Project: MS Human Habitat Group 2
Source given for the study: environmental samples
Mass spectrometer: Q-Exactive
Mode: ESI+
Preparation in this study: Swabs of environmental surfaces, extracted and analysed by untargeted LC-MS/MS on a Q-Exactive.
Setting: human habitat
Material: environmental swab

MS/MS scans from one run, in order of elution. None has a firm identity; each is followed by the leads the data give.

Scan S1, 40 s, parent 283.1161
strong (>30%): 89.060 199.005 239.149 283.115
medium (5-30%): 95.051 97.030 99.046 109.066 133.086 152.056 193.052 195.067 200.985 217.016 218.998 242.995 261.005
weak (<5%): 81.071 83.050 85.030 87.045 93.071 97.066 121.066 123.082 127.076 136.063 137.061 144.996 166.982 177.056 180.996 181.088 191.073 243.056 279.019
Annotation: Small ions: 133.086 C6H13O3+, 127.076 C7H11O2+, 89.060 C4H9O2+. Often a marker: 133.086 (polyethylene glycol unit), 89.060 (polyethylene glycol unit); isomers are possible.

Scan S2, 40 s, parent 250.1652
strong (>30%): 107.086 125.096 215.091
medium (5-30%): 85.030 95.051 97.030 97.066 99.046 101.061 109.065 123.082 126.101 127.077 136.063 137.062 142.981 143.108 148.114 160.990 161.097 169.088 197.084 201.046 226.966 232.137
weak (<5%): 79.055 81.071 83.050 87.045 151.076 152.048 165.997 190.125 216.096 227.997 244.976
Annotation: Tentative composition C11H24NO5+. Another ion of the same compound would help confirm this.
Annotated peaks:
  m/z 107.086 C8H11+
  m/z 109.065 C7H9O+
  m/z 125.096 C8H13O+
  m/z 161.097 C11H13O+

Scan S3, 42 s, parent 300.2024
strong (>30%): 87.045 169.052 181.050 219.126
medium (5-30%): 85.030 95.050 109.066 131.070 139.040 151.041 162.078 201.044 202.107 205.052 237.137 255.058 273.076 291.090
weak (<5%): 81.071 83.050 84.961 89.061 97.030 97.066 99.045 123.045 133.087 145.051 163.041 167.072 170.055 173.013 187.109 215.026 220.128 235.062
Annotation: Tentative composition C12H30NO7+. This scan alone may not settle the call.

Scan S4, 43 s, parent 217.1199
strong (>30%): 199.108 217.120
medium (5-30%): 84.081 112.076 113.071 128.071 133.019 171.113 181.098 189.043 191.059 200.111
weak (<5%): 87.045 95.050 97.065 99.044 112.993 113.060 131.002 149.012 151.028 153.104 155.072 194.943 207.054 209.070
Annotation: Small ions: 128.071 C6H10NO2+, 113.071 C5H9N2O+, 112.076 C6H10NO+, 84.081 C5H10N+. Often a marker: 84.081 (lysine or pipecolate immonium); isomers are possible.

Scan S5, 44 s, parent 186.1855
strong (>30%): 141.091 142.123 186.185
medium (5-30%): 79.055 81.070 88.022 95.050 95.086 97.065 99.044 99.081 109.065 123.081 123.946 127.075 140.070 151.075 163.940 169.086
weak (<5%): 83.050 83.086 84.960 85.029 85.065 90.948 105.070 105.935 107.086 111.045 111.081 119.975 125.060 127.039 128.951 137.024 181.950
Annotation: Small ions: 142.123 C8H16NO+, 99.081 C6H11O+.

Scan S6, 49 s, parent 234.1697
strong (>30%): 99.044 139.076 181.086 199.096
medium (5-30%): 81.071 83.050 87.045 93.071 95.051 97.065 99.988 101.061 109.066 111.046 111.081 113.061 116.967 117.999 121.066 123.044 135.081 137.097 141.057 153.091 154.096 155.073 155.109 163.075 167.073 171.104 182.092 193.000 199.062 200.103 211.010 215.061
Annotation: Tentative composition C11H24NO4+. This scan alone may not settle the call. Much of the strong signal is not assigned to this ion.

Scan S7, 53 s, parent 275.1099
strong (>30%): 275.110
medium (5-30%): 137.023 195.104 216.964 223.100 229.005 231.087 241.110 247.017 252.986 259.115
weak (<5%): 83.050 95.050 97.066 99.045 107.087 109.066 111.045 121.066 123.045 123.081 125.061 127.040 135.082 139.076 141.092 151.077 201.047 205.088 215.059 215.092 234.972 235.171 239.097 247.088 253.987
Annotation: Reads as calcium adduct ion (CaC10H23N2O2S+).

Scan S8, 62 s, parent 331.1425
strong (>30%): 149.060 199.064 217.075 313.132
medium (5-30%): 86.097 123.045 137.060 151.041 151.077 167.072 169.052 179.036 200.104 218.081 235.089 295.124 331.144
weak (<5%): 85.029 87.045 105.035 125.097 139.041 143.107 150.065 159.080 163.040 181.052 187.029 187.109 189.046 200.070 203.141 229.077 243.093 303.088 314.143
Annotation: Precursor loses H2O to 313.132. Small ions: 86.097 C5H12N+. Often a marker: 86.097 (leucine or isoleucine immonium); isomers are possible.

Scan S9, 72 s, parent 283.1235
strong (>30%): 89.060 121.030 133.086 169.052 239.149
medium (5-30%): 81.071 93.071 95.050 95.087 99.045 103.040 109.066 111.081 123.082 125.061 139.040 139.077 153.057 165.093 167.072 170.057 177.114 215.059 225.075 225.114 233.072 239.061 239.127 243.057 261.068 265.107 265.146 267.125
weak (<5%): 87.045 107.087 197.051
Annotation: No annotation.

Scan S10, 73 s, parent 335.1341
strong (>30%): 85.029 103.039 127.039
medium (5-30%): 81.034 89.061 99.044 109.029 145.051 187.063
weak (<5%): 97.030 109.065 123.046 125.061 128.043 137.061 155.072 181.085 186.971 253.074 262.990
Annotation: Ion C14H23O9+, likely [M+H]+ of C14H22O9; structure open.
Annotated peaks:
  m/z 81.034 C5H5O+
  m/z 85.029 C4H5O2+
  m/z 99.044 C5H7O2+
  m/z 103.039 C4H7O3+
  m/z 109.029 C6H5O2+
  m/z 127.039 C6H7O3+

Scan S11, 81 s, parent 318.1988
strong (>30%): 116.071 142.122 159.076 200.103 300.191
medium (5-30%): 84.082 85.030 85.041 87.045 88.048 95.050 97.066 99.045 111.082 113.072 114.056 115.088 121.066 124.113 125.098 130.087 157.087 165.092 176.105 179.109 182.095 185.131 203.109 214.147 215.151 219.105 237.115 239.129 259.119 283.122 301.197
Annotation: Small ions: 116.071 C5H10NO2+, 95.050 C6H7O+.

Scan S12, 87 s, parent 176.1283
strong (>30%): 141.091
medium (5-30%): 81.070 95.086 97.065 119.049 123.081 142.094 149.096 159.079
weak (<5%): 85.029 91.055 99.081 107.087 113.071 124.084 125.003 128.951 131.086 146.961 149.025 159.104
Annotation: Ion C8H18NO3+, likely [M+NH4]+ of C8H14O3; structure open.
Annotated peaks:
  m/z 81.070 C6H9+
  m/z 85.029 C4H5O2+
  m/z 95.086 C7H11+
  m/z 97.065 C6H9O+
  m/z 99.081 C6H11O+
  m/z 141.091 C8H13O2+

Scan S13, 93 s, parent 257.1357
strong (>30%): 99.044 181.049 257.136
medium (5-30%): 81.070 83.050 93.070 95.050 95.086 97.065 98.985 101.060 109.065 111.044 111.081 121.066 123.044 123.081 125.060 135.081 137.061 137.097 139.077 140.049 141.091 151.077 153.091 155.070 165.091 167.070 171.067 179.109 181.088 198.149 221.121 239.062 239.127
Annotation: Small ions: 101.060 C5H9O2+, 95.086 C7H11+, 93.070 C7H9+, 81.070 C6H9+.

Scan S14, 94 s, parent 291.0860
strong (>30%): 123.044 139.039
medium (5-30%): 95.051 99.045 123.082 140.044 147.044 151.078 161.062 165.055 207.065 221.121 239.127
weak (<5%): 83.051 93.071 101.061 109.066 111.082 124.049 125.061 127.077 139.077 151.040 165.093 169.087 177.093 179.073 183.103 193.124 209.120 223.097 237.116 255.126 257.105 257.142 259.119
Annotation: [M+H]+ of C15H14O6, probably epicatechin, Oc1cc(O)c2c(c1)OC(c1ccc(O)c(O)c1)C(O)C2. Likely class: Flavonoids. This scan alone may not settle the call.
Annotated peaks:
  m/z 123.044 C7H7O2+
  m/z 139.039 C7H7O3+
  m/z 147.044 C9H7O2+
  m/z 165.055 C9H9O3+
  m/z 207.065 C11H11O4+
Structure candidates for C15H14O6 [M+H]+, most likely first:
  epicatechin, Oc1cc(O)c2c(c1)OC(c1ccc(O)c(O)c1)C(O)C2 0.71
  Oc1cc(O)c(CC2OC2c2ccc(O)c(O)c2)c(O)c1 0.03
  not listed 0.26

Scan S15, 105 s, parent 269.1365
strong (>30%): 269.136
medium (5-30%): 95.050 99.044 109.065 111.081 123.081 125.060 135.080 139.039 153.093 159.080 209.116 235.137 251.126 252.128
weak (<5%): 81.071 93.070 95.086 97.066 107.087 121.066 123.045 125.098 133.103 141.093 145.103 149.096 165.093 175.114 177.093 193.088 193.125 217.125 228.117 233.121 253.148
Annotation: Tentative composition C12H22NaO5+. Another ion of the same compound would help confirm this.
Annotated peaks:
  m/z 93.070 C7H9+
  m/z 95.050 C6H7O+
  m/z 95.086 C7H11+
  m/z 99.044 C5H7O2+
  m/z 109.065 C7H9O+
  m/z 111.081 C7H11O+
  m/z 125.060 C7H9O2+
  m/z 135.080 C9H11O+
  m/z 139.039 C7H7O3+
  m/z 149.096 C10H13O+
  m/z 159.080 C11H11O+
  m/z 209.116 C10H18NaO3+
  m/z 251.126 C12H20NaO4+
  m/z 269.136 precursor

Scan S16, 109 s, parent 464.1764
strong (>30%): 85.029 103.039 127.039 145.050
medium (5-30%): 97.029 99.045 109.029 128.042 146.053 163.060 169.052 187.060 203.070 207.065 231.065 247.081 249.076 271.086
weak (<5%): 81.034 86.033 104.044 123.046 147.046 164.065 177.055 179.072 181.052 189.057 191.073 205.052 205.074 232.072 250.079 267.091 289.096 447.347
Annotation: Tentatively COc1cc(OC2OC(COC(=O)CC(C)(O)CC(=O)O)C(O)C(O)C2O)ccc1O or a related isomer (C19H26O12, [M+NH4]+).
Annotated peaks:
  m/z 85.029 C4H5O2+
  m/z 97.029 C5H5O2+
  m/z 99.045 C5H7O2+
  m/z 103.039 C4H7O3+
  m/z 109.029 C6H5O2+
  m/z 127.039 C6H7O3+
  m/z 145.050 C6H9O4+
  m/z 163.060 C6H11O5+
  m/z 177.055 C10H9O3+
  m/z 187.060 C8H11O5+
  m/z 203.070 C12H11O3+
  m/z 207.065 C11H11O4+
  m/z 231.065 C13H11O4+
  m/z 247.081 C10H15O7+
  m/z 249.076 C13H13O5+
Structure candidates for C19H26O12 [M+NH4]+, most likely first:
  COc1cc(OC2OC(COC(=O)CC(C)(O)CC(=O)O)C(O)C(O)C2O)ccc1O 0.28
  not listed 0.72
